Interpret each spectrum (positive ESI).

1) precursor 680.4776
190.018 4
216.919 4
319.104 4
337.925 4
352.341 3
363.168 4 C20H28O4P+
383.134 4
439.202 23 C26H32O4P+
439.255 4
440.211 4
495.263 98 C30H40O4P+
495.319 5
496.268 33
497.278 5 C30H42O4P+
498.273 4
551.325 100 C34H48O4P+
552.331 55
553.334 10
569.671 4
607.388 92 C38H56O4P+ loss of C4H11N
608.391 44
609.395 13
609.854 3
642.612 4
663.453 79 C42H64O4P+ loss of NH3
664.452 40 C41H63NO4P+ loss of CH4
665.465 16
666.457 6
Result: Ion formula probably C42H67NO4P+. Likely class: Organic phosphoric acids and derivatives. Eluted at 785 s.

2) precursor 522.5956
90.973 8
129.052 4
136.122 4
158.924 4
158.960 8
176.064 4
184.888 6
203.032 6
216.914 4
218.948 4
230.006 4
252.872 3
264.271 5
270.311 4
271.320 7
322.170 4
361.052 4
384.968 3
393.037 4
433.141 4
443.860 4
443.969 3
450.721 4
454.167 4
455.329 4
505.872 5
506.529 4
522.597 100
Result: Ion formula probably C36H76N+. This scan alone may not settle the call. Eluted at 789 s.

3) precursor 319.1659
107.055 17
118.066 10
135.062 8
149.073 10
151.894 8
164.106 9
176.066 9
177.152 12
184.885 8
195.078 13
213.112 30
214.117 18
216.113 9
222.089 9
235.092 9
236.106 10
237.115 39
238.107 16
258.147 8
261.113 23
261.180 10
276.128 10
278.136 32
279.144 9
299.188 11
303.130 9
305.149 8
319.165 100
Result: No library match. Formula candidates: C17H23N2O4+ (64% of fragment height). By mass alone: 118.066 C8H8N+. Eluted at 793 s.

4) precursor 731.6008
85.096 4
112.063 3
122.130 4
135.110 4
152.149 3
174.894 3
184.071 100
185.075 11
203.168 4
262.876 5
280.898 4
298.865 4
311.270 4
313.268 3
323.988 4
337.272 9 C21H37O3+
339.285 11
340.282 4 C20H38NO3+
392.300 3
397.862 4
454.844 3
467.910 4
496.345 3
548.986 4
587.530 4
589.504 4
589.547 12
592.619 7
Result: Ion formula probably C41H84N2O6P+. Eluted at 800 s.

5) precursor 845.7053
111.120 8
121.098 9 C4H13N2O2+
140.067 12
143.824 12
183.125 8
184.072 100
185.075 8
204.081 11 C15H10N+
256.313 9
264.267 14 C18H34N+
283.011 8
287.901 8
297.972 11
318.334 8
334.317 8
362.920 10
381.042 8
478.334 15
517.793 9
521.164 9
523.217 8
562.435 10
605.545 15
651.402 9
659.584 18
661.616 14
662.608 12 C42H80NO4+
664.640 8 C46H82NO+
Result: Tentatively the lipid PC O-40:2 (C48H94NO7P, [M+NH4]+). This scan alone may not settle the call. Eluted at 800 s.

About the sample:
Study organism: Homo sapiens
Instrument: maXis
Preparation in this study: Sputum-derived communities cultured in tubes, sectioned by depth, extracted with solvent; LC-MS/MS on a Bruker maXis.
Material: sputum culture section
Treatment: tobramycin
Title: 3D WinCF Tubes
